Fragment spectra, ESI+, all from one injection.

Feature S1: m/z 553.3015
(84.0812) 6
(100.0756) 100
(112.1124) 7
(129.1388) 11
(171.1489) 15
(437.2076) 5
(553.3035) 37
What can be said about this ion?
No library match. Formula candidates: C30H41N4O6+, score 0.16. Fragments with one fitting formula: 129.1388 C7H17N2+, 112.1124 C7H14N+, 100.0756 C5H10NO+, 84.0812 C5H10N+. Retention time: 2.7 min.

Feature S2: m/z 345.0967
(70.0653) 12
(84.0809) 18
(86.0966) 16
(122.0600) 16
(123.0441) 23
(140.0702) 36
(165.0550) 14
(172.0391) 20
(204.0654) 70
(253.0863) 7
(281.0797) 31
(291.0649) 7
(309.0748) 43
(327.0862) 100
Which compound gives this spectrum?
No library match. Formula: undetermined. Losses from the precursor: H2O to 327.0862, 2 H2O to 309.0748. Fragments with one fitting formula: 123.0441 C7H7O2+, 122.0600 C7H8NO+, 86.0966 C5H12N+, 84.0809 C5H10N+, 70.0653 C4H8N+. Often a marker: 86.0966 (leucine or isoleucine immonium), 84.0809 (lysine or pipecolate immonium); isomers are possible. Retention time: 2.7 min.

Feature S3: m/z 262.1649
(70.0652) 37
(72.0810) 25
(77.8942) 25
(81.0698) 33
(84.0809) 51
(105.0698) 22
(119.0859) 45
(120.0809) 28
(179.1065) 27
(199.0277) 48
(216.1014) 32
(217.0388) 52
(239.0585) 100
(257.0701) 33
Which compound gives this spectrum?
Ion formula probably C12H24NO5+. A better scan would help confirm this. Retention time: 2.7 min.

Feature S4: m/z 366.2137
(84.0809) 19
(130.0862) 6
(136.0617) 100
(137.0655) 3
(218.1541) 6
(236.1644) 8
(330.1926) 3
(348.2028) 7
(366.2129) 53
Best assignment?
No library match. Formula candidates: C17H28N5O4+, score 0.85. Top candidate: [M+H]+ of C17H27N5O4. Assuming C17H28N5O4+: fragment formulas: 348.2028 C17H26N5O3+, 236.1644 C14H22NO2+, 218.1541 C14H20NO+, 136.0617 C5H6N5+, 130.0862 C6H12NO2+, 84.0809 C5H10N+. Retention time: 2.7 min.

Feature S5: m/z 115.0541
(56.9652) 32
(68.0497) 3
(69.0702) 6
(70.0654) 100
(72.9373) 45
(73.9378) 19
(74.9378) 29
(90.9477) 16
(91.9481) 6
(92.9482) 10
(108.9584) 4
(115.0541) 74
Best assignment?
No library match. Formula: undetermined. Retention time: 2.7 min.

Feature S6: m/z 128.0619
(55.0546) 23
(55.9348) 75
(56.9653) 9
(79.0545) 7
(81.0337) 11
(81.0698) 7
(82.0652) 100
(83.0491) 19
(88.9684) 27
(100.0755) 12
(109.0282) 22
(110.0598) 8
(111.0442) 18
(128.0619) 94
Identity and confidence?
Likely inorganic or metal-containing ion. A better scan would help confirm this. Estimated probability 0.78. Retention time: 2.7 min.

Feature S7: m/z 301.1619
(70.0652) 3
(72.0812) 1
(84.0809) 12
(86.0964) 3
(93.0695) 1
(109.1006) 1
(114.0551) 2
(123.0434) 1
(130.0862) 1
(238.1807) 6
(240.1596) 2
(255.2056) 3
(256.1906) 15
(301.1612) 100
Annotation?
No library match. Formula: undetermined. Fragments with one fitting formula: 130.0862 C6H12NO2+, 114.0551 C5H8NO2+, 109.1006 C8H13+, 93.0695 C7H9+, 86.0964 C5H12N+, 84.0809 C5H10N+, 72.0812 C4H10N+, 70.0652 C4H8N+. Often a marker: 86.0964 (leucine or isoleucine immonium), 84.0809 (lysine or pipecolate immonium), 70.0652 (proline immonium); isomers are possible. Retention time: 2.7 min.

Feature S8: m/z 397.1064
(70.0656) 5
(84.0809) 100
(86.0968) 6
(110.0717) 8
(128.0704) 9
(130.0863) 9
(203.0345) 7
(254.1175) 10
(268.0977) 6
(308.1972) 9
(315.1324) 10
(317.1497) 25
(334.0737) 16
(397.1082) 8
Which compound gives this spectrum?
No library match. Formula candidates: C17H21N2O7S+, score 0.53. Top candidate: [M+H]+ of C17H20N2O7S. Assuming C17H21N2O7S+: assigned ions: 334.0737 C16H16NO5S+, 317.1497 C17H21N2O4+, 268.0977 C16H14NO3+, 254.1175 C16H16NO2+, 203.0345 C11H7O4+, 130.0863 C6H12NO2+, 128.0704 C6H10NO2+, 86.0968 C5H12N+, 84.0809 C5H10N+, 70.0656 C4H8N+. Losses from the precursor: SO3 to 317.1497. Retention time: 2.8 min.

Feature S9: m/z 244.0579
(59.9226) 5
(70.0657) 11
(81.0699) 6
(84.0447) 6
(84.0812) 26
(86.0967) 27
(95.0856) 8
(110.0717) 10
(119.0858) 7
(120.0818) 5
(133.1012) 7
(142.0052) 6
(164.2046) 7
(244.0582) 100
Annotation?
Ion formula probably C11H11NNaO4+. This ion alone may not settle the call. Retention time: 2.8 min.

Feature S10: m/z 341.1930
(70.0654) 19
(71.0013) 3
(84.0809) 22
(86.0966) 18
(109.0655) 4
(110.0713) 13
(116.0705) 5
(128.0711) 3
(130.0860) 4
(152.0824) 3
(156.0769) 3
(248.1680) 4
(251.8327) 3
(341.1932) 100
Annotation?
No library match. Formula candidates: C14H25N6O4+, score 0.34. Fragments with one fitting formula: 156.0769 C6H10N3O2+, 130.0860 C6H12NO2+, 128.0711 C6H10NO2+, 116.0705 C5H10NO2+, 110.0713 C5H8N3+, 86.0966 C5H12N+, 84.0809 C5H10N+, 70.0654 C4H8N+. Often a marker: 110.0713 (histidine immonium), 86.0966 (leucine or isoleucine immonium), 84.0809 (lysine or pipecolate immonium); isomers are possible. Retention time: 2.8 min.

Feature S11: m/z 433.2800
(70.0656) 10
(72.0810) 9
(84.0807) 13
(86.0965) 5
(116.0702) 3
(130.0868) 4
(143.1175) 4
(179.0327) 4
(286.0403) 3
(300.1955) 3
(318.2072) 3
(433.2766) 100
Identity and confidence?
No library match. Formula candidates: C23H37N4O4+, score 0.40. Fragments with one fitting formula: 130.0868 C6H12NO2+, 116.0702 C5H10NO2+, 86.0965 C5H12N+, 84.0807 C5H10N+, 72.0810 C4H10N+, 70.0656 C4H8N+. Often a marker: 86.0965 (leucine or isoleucine immonium), 84.0807 (lysine or pipecolate immonium), 70.0656 (proline immonium); isomers are possible. Retention time: 2.8 min.

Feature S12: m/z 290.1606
(70.0652) 2 <C4H8N+>
(79.0543) 3 <C6H7+>
(84.0808) 11 <C5H10N+>
(86.0962) 2 <C5H12N+>
(91.0539) 3 <C7H7+ (loss of C7H13N5O2)>
(95.0491) 3 <C6H7O+ (loss of C8H13N5O)>
(95.0852) 3 <C7H11+ (loss of C7H9N5O2)>
(117.0696) 2 <C9H9+ (loss of C5H11N5O2)>
(130.0860) 3 <C6H12NO2+ (loss of C8H8N4)>
(174.0769) 7 <C8H8N5+ (loss of C6H12O2)>
(189.0637) 3 <C8H7N5O+•>
(243.1482) 2 <C13H17N5+•>
(272.1501) 4 <C14H18N5O+ (loss of H2O)>
(290.1598) 100 <precursor>
What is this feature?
Ion formula probably C14H20N5O2+. Estimated probability 0.55. Retention time: 2.8 min.

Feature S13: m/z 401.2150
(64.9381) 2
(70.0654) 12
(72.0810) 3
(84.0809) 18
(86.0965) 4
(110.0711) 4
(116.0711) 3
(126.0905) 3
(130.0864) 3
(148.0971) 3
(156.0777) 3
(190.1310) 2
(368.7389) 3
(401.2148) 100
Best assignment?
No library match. Formula: undetermined. Fragments with one fitting formula: 148.0971 C6H14NO3+, 130.0864 C6H12NO2+, 116.0711 C5H10NO2+, 110.0711 C5H8N3+, 86.0965 C5H12N+, 84.0809 C5H10N+, 72.0810 C4H10N+, 70.0654 C4H8N+. Often a marker: 110.0711 (histidine immonium), 86.0965 (leucine or isoleucine immonium), 84.0809 (lysine or pipecolate immonium); isomers are possible. Retention time: 2.8 min.

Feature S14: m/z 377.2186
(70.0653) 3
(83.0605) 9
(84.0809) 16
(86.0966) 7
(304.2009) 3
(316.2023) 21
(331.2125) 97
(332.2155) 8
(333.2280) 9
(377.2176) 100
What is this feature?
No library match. Formula candidates: C19H29N4O4+, score 0.74. Top candidate: [M+H]+ of C19H28N4O4. Assuming C19H29N4O4+: main product ions: 333.2280 C18H29N4O2+, 331.2125 C18H27N4O2+, 316.2023 C18H26N3O2+, 86.0966 C5H12N+, 84.0809 C5H10N+, 83.0605 C4H7N2+. Losses from the precursor: CH2O2 to 331.2125. Retention time: 2.8 min.

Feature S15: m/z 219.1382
(93.0702) 14 <C7H9+ (loss of C7H10O2)>
(95.0859) 13 <C7H11+ (loss of C7H8O2)>
(105.0701) 13 <C8H9+ (loss of C6H10O2)>
(117.0704) 19 <C9H9+ (loss of C5H10O2)>
(131.0860) 21 <C10H11+ (loss of C4H8O2)>
(135.0804) 8 <C9H11O+ (loss of C5H8O)>
(145.1017) 26 <C11H13+ (loss of C3H6O2)>
(158.1541) 70
(159.1165) 60 <C12H15+ (loss of C2H4O2)>
(159.1574) 8
(173.1326) 49 <C13H17+ (loss of CH2O2)>
(191.1439) 7 <C13H19O+ (loss of CO)>
(201.1267) 30 <C14H17O+ (loss of H2O)>
(219.1380) 100 <precursor>
What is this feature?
Composition C14H19O2+; not identified further. Estimated probability 1.00. Retention time: 2.8 min.

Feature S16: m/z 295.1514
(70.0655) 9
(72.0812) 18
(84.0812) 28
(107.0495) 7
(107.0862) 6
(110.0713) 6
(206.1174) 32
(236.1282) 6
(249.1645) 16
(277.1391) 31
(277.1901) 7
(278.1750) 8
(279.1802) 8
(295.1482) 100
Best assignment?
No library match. Formula: undetermined. Fragments with one fitting formula: 110.0713 C5H8N3+, 107.0862 C8H11+, 84.0812 C5H10N+, 72.0812 C4H10N+, 70.0655 C4H8N+. Often a marker: 110.0713 (histidine immonium), 84.0812 (lysine or pipecolate immonium), 70.0655 (proline immonium); isomers are possible. Retention time: 2.8 min.

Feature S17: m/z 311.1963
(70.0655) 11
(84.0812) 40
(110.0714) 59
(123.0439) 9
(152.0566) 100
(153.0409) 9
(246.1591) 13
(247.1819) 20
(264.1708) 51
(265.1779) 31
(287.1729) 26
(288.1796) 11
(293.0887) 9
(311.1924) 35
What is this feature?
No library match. Formula: undetermined. Fragments with one fitting formula: 123.0439 C7H7O2+, 110.0714 C5H8N3+, 84.0812 C5H10N+, 70.0655 C4H8N+. Often a marker: 110.0714 (histidine immonium), 84.0812 (lysine or pipecolate immonium); isomers are possible. Retention time: 2.8 min.

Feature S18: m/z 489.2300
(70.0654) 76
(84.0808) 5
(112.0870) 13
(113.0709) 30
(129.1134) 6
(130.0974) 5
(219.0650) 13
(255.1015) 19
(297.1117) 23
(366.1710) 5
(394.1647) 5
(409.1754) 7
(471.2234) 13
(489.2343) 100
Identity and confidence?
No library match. Formula: undetermined. Fragments with one fitting formula: 130.0974 C5H12N3O+, 129.1134 C5H13N4+, 113.0709 C5H9N2O+, 112.0870 C5H10N3+, 84.0808 C5H10N+, 70.0654 C4H8N+. Often a marker: 70.0654 (proline immonium); isomers are possible. Retention time: 2.8 min.

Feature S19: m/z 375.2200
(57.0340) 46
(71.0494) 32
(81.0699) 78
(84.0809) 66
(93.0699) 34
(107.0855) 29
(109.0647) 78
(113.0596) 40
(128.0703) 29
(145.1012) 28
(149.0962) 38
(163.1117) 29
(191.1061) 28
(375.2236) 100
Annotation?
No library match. Formula: undetermined. Fragments with one fitting formula: 163.1117 C11H15O+, 149.0962 C10H13O+, 145.1012 C11H13+, 128.0703 C6H10NO2+, 113.0596 C6H9O2+, 109.0647 C7H9O+, 107.0855 C8H11+, 93.0699 C7H9+, 84.0809 C5H10N+, 81.0699 C6H9+, 71.0494 C4H7O+, 57.0340 C3H5O+. Often a marker: 84.0809 (lysine or pipecolate immonium); isomers are possible. Retention time: 2.8 min.

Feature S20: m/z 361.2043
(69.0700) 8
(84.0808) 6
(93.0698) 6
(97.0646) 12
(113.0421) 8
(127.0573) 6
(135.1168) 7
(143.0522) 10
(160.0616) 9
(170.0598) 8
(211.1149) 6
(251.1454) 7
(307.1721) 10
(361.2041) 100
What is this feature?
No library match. Formula: undetermined. Losses from the precursor: 3 H2O to 307.1721. Fragments with one fitting formula: 160.0616 C7H6N5+, 135.1168 C10H15+, 97.0646 C6H9O+, 93.0698 C7H9+, 84.0808 C5H10N+, 69.0700 C5H9+. Often a marker: 84.0808 (lysine or pipecolate immonium); isomers are possible. Retention time: 2.8 min.

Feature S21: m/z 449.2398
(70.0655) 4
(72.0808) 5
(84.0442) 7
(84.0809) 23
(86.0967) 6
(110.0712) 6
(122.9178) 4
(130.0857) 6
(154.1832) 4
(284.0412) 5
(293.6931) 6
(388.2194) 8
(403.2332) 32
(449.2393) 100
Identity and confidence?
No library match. Formula: undetermined. Fragments with one fitting formula: 110.0712 C5H8N3+, 86.0967 C5H12N+, 84.0809 C5H10N+, 84.0442 C4H6NO+, 72.0808 C4H10N+, 70.0655 C4H8N+. Often a marker: 110.0712 (histidine immonium), 86.0967 (leucine or isoleucine immonium), 84.0809 (lysine or pipecolate immonium); isomers are possible. Retention time: 2.8 min.

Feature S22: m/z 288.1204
(71.0494) 8 <C4H7O+>
(79.0545) 8 <C6H7+>
(81.0701) 18 <C6H9+>
(84.0808) 25 <C5H10N+>
(91.0543) 18 <C7H7+ (loss of C7H12NNaO4)>
(93.0700) 25 <C7H9+ (loss of C7H10NNaO4)>
(95.0855) 11 <C7H11+ (loss of C7H8NNaO4)>
(97.0648) 68 <C6H9O+ (loss of C8H10NNaO3)>
(109.1012) 10 <C8H13+ (loss of C6H6NNaO4)>
(121.1013) 9 <C9H13+ (loss of C5H6NNaO4)>
(133.1008) 10 <C10H13+ (loss of C4H6NNaO4)>
(170.0601) 18 <C11H8NO+ (loss of C3H11NaO3)>
(195.1385) 25 <C12H19O2+ (loss of C2NNaO2)>
(288.1199) 100 <precursor>
What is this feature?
Ion formula probably C14H19NNaO4+. A better scan would help confirm this. Estimated probability 0.73. Retention time: 2.9 min.
Candidates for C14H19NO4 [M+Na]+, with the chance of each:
- 0.18 (4-nitrophenyl) octanoate, CCCCCCCC(=O)Oc1ccc([N+](=O)[O-])cc1
- 0.04 CNC(=O)CC(C(=O)O)c1ccc(OC(C)C)cc1
- 0.78 other

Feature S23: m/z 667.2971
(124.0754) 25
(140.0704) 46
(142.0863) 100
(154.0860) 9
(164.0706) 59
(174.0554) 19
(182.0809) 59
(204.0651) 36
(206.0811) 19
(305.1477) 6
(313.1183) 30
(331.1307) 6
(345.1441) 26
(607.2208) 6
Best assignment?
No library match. Formula: undetermined. Fragments with one fitting formula: 154.0860 C8H12NO2+, 142.0863 C7H12NO2+, 140.0704 C7H10NO2+, 124.0754 C7H10NO+. Retention time: 2.9 min.

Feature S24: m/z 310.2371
(70.0654) 6 <C4H8N+>
(81.0700) 12 <C6H9+>
(84.0809) 13 <C5H10N+>
(93.0698) 6 <C7H9+>
(107.0491) 10 <C7H7O+>
(109.0650) 11 <C7H9O+>
(110.0711) 13
(152.0566) 12
(247.1677) 11
(264.1710) 18 <C16H24O3+•>
(265.0872) 10
(265.1783) 11
(288.1814) 5
(310.2368) 100 <precursor>
What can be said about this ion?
Ion formula probably C18H32NO3+. Estimated probability 0.79. Retention time: 2.9 min.

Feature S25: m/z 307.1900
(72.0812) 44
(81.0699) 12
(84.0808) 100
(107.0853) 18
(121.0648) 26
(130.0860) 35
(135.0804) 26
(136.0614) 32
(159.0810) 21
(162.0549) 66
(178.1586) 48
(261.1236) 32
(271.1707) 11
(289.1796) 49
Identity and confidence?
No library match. Formula: undetermined. Losses from the precursor: H2O to 289.1796. Fragments with one fitting formula: 135.0804 C9H11O+, 130.0860 C6H12NO2+, 121.0648 C8H9O+, 107.0853 C8H11+, 84.0808 C5H10N+, 81.0699 C6H9+, 72.0812 C4H10N+. Often a marker: 84.0808 (lysine or pipecolate immonium); isomers are possible. Retention time: 2.9 min.

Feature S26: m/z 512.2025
(84.0809) 9 <C5H10N+>
(86.0967) 15 <C5H12N+>
(110.0716) 19 <C5H8N3+>
(140.0701) 30 <C7H10NO2+>
(148.0755) 42 <C9H10NO+>
(239.1182) 8 <C15H15N2O+>
(267.1131) 7 <C16H15N2O2+>
(287.1389) 65 <C16H19N2O3+>
(299.1394) 21 <C17H19N2O3+>
(327.1334) 100 <C18H19N2O4+ (loss of C8H11NO4)>
(339.0989) 22 <C18H15N2O5+ (loss of C8H15NO3)>
(353.1127) 38 <C19H17N2O5+ (loss of C7H13NO3)>
(371.1252) 17 <C19H19N2O6+ (loss of C7H11NO2)>
(468.2117) 8 <C25H30N3O6+ (loss of CO2)>
What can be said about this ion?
Ion formula probably C26H30N3O8+. Estimated probability 0.75. Retention time: 2.9 min.

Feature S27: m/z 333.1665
(70.0654) 6 <C4H8N+>
(84.0808) 18 <C5H10N+>
(132.0439) 4 <C8H6NO+>
(142.0858) 5 <C7H12NO2+ (loss of C8H9N5O)>
(204.0667) 4
(245.0920) 17 <C13H13N2O3+ (loss of C2H8N4)>
(259.1184) 36 <C13H15N4O2+ (loss of C2H6N2O)>
(284.1146) 5 <C14H14N5O2+ (loss of CH7NO)>
(291.1448) 100 <C14H19N4O3+ (loss of CH2N2)>
(296.1500) 4
(302.1245) 62 <C14H16N5O3+ (loss of CH5N)>
(314.1608) 15
(315.1644) 5
(333.1664) 70 <precursor>
What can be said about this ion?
Ion formula probably C15H21N6O3+. A better scan would help confirm this. Estimated probability 0.69. Retention time: 2.9 min.

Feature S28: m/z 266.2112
(69.0701) 2 <C5H9+ (loss of C11H19NO2)>
(84.0807) 5 <C5H10N+ (loss of C11H18O2)>
(93.0699) 2 <C7H9+ (loss of C9H19NO2)>
(100.0756) 7 <C5H10NO+ (loss of C11H18O)>
(107.0491) 3 <C7H7O+ (loss of C9H21NO)>
(123.0804) 3 <C8H11O+ (loss of C8H17NO)>
(131.0853) 2 <C10H11+ (loss of C6H17NO2)>
(138.0911) 8 <C8H12NO+ (loss of C8H16O)>
(178.1230) 2 <C11H16NO+ (loss of C5H12O)>
(220.1332) 3
(222.1857) 5 <C14H24NO+ (loss of C2H4O)>
(225.0916) 3
(248.1300) 13
(266.2112) 100 <precursor>
Best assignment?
Ion formula probably C16H28NO2+. Estimated probability 0.65. Retention time: 2.9 min.

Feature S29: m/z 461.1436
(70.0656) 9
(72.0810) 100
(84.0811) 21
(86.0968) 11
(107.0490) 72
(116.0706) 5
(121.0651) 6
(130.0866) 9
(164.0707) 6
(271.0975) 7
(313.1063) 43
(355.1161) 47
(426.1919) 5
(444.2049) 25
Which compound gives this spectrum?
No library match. Formula: undetermined. Fragments with one fitting formula: 130.0866 C6H12NO2+, 121.0651 C8H9O+, 116.0706 C5H10NO2+, 107.0490 C7H7O+, 86.0968 C5H12N+, 84.0811 C5H10N+, 72.0810 C4H10N+, 70.0656 C4H8N+. Often a marker: 84.0811 (lysine or pipecolate immonium); isomers are possible. Retention time: 2.9 min.

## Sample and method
Organism or sample type: Mus musculus
MS platform: Q Exactive
Sample: sleep: sleep deprivation; time: post stress; material: stool; method: C18 reverse phase, positive mode, Q Exactive; latitude and longitude as deposited: 42.06 N, 87.67 W; strain: C57BL/6N; treatment: MV; extract: methanol-water (1:1)
Data set: ONR Primary - Stool
Tags: sleep, GNPS, ONR, Stool, Metabolomics
Accession: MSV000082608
